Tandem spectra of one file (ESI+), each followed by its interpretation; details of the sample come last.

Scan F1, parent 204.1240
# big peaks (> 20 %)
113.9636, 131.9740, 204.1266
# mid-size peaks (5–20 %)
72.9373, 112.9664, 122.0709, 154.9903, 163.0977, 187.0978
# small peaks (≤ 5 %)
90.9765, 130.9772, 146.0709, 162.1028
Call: Ion formula probably C10H14N5+. The call may need more than this one scan. Much of the strong signal is not assigned to this ion. Elutes at 13.9 min.

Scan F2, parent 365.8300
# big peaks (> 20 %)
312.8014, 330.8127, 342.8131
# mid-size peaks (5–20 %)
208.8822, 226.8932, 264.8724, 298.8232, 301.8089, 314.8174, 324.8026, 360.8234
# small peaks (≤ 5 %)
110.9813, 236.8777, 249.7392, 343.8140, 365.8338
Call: Reads as inorganic or metal-containing ion. (p = 0.80). Elutes at 14.0 min.

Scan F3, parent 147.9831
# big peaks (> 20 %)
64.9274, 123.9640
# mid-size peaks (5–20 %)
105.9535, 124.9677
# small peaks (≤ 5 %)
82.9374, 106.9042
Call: Reads as inorganic or metal-containing ion. (p = 0.80). Elutes at 13.8 min.

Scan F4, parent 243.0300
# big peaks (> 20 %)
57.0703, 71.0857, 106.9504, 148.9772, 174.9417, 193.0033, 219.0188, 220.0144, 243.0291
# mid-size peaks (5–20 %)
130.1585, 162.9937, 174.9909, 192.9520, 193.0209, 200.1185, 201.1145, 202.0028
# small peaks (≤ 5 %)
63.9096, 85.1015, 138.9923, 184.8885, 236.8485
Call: Likely iron adduct ion: FeC7H13N3O3+. (p = 0.78). Elutes at 13.8 min.

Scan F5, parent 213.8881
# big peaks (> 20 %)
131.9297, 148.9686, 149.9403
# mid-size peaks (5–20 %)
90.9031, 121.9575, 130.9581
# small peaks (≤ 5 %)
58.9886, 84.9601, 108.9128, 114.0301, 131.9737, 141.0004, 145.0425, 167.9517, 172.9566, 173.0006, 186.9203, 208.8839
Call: Reads as inorganic or metal-containing ion. (p = 0.80). Elutes at 14.2 min.

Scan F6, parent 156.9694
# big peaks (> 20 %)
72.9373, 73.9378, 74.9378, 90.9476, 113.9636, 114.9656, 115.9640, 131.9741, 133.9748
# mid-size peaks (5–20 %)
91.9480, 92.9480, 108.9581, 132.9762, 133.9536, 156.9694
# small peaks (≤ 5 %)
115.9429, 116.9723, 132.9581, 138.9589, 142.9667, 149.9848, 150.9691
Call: Reads as inorganic or metal-containing ion. (p = 0.80). Elutes at 14.1 min.

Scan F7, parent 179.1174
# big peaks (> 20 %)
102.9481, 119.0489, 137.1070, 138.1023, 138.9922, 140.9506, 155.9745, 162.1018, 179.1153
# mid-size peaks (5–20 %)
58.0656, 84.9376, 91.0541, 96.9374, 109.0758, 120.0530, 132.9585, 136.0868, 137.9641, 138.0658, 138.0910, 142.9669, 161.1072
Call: Precursor loses H2O to 161.1072, C2H2O to 137.1070. No confident formula. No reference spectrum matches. Elutes at 13.8 min.

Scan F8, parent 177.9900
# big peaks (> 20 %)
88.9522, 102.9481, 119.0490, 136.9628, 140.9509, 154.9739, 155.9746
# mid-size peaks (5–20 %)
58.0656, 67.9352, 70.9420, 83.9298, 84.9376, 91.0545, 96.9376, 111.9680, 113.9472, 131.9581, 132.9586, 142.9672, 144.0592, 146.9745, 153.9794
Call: Reads as inorganic or metal-containing ion. (p = 0.80). Elutes at 14.3 min.

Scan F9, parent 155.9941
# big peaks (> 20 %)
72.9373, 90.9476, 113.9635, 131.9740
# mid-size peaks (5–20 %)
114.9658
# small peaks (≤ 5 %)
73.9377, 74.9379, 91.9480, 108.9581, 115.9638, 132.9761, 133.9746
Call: Reads as inorganic or metal-containing ion. (p = 0.80). Elutes at 14.1 min.

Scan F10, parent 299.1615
# big peaks (> 20 %)
55.0547 [C4H7+], 57.0703 [C4H9+], 83.0858 [C6H11+], 101.0959 [C6H13O+], 199.0724 [C6H16O5P+], 282.2786, 299.1610 [precursor]
# mid-size peaks (5–20 %)
59.0496 [C3H7O+], 98.9841 [H4O4P+], 124.9991 [C2H6O4P+], 143.0101 [C2H8O5P+], 204.9397, 241.8724, 258.2420
# small peaks (≤ 5 %)
60.9863, 72.0446, 102.0210, 139.9285
Call: [M+H]+ of C12H27O6P; probably Bis(2-butoxyethyl) hydrogen phosphate, CCCCOCCOP(=O)(O)OCCOCCCC or a near isomer. Likely class: Organic phosphoric acids and derivatives. (p = 0.83). Elutes at 10.6 min.
Candidates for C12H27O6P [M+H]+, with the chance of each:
  Bis(2-butoxyethyl) hydrogen phosphate, CCCCOCCOP(=O)(O)OCCOCCCC: 42%
  bis[2-(2-methylpropoxy)ethyl] hydrogen phosphate, CC(C)COCCOP(=O)(O)OCCOCC(C)C: 5%
  other: 53%

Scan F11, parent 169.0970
# big peaks (> 20 %)
59.0609 [C2H7N2+], 60.0450 [C2H6NO+], 69.0450 [C3H5N2+], 69.0702 [C5H9+], 109.0760 [C6H9N2+ (C2H4O2 lost)], 126.0775, 127.1231, 128.1432, 128.9512, 169.0970 [precursor]
# mid-size peaks (5–20 %)
58.0655 [C3H8N+], 84.0561, 110.0601 [C6H8NO+ (C2H5NO lost)], 110.0969 [C7H12N+ (CHNO2 lost)], 111.1171, 126.0672, 126.1028, 126.1281, 127.0614, 133.8681, 146.9612, 151.0881
Call: Ion C8H13N2O2+, likely [M+H]+ of C8H12N2O2; structure open. (p = 0.89). Elutes at 13.8 min.
Candidates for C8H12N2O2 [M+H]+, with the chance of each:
  COC(=O)C(C)(C)c1cnc[nH]1 (in silico): 8%
  3-(4-ethylimidazol-1-yl)propanoic acid, CCc1cn(CCC(=O)O)cn1: 4%
  other: 88%

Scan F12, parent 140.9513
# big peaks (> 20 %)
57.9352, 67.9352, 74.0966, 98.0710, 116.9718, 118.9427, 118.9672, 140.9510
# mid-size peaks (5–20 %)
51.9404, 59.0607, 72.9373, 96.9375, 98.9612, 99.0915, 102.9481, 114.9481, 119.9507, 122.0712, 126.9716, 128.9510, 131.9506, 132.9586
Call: Reads as inorganic or metal-containing ion. (p = 0.80). Elutes at 13.9 min.

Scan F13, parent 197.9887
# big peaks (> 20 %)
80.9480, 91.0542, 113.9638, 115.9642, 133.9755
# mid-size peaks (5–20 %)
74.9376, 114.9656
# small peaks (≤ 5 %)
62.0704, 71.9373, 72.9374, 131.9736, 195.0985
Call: Reads as inorganic or metal-containing ion. (p = 0.80). Elutes at 14.0 min.

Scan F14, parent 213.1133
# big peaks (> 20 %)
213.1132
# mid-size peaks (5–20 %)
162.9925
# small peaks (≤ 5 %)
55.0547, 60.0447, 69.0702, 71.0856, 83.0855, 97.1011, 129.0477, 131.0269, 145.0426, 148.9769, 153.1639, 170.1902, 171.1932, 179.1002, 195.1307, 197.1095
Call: Ion formula probably C12H13N4+. This ion alone may not settle the call. Elutes at 13.8 min.

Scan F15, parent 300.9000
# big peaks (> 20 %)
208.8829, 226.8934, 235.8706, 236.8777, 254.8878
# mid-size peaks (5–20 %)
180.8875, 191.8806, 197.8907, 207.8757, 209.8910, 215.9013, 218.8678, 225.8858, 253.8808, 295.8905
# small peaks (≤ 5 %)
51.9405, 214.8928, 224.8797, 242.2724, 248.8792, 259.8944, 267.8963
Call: Reads as inorganic or metal-containing ion. (p = 0.65). Elutes at 14.1 min.

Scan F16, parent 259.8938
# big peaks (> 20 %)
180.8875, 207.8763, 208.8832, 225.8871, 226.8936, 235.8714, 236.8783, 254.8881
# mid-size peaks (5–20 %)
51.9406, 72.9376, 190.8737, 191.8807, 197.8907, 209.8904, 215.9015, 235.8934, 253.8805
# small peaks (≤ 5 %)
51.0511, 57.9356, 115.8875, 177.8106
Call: Reads as inorganic or metal-containing ion. (p = 0.80). Elutes at 14.1 min.

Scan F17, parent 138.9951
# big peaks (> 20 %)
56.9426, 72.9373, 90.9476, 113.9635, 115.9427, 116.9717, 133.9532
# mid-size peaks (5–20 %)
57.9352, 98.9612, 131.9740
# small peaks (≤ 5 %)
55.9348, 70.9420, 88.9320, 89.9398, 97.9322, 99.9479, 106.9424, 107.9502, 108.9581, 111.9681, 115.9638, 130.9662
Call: Reads as inorganic or metal-containing ion. (p = 0.80). Elutes at 14.0 min.

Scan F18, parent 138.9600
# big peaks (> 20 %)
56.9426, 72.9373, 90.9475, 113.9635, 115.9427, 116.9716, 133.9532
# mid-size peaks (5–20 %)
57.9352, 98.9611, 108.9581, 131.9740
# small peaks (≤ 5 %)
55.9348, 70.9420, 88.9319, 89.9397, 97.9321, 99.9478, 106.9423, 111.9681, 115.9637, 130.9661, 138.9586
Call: Reads as inorganic or metal-containing ion. (p = 0.80). Elutes at 14.0 min.

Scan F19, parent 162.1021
# big peaks (> 20 %)
162.1022 [precursor]
# mid-size peaks (5–20 %)
122.0840 [C7H10N2+•]
# small peaks (≤ 5 %)
51.0216, 58.9889
Call: Ion C9H12N3+, likely [M+H]+ of C9H11N3; structure open. (p = 0.83). Elutes at 13.7 min.

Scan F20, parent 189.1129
# big peaks (> 20 %)
106.9044, 148.0864 [C8H10N3+ (C2H3N lost)], 172.0869 [C10H10N3+ (NH3 lost)], 189.1136 [precursor]
# mid-size peaks (5–20 %)
107.0605 [C6H7N2+ (C4H6N2 lost)], 147.0916 [C9H11N2+ (CH2N2 lost)], 147.9308, 149.0713
# small peaks (≤ 5 %)
66.0887, 91.1037, 104.0494 [C7H6N+ (C3H7N3 lost)], 108.0554 [C5H6N3+ (C5H7N lost)], 123.9642, 138.9931, 148.9770, 149.0821 [C7H9N4+ (C3H4 lost)], 161.1072, 162.1035, 165.9866, 171.0917
Call: Ion formula C10H13N4+; adduct and structure open. (p = 1.00). Elutes at 13.8 min.

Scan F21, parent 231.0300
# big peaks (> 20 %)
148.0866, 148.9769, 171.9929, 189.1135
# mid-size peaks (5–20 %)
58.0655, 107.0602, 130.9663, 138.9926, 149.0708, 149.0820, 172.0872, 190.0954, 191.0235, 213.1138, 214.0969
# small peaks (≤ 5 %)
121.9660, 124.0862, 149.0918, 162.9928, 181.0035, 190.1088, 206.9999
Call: Likely iron adduct ion: FeC6H13N3O3+. (p = 0.72). Elutes at 13.8 min.

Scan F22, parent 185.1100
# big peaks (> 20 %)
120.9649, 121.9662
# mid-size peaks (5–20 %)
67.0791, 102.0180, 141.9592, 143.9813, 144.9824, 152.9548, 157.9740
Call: Reads as inorganic or metal-containing ion. (p = 0.80). Elutes at 13.9 min.

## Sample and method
Instrument: Q Exactive
Study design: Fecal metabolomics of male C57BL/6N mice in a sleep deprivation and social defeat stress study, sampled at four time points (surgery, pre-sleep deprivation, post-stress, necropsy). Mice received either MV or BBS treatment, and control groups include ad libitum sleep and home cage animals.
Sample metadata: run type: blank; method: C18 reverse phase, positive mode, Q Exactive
Title: ONR Primary - Stool
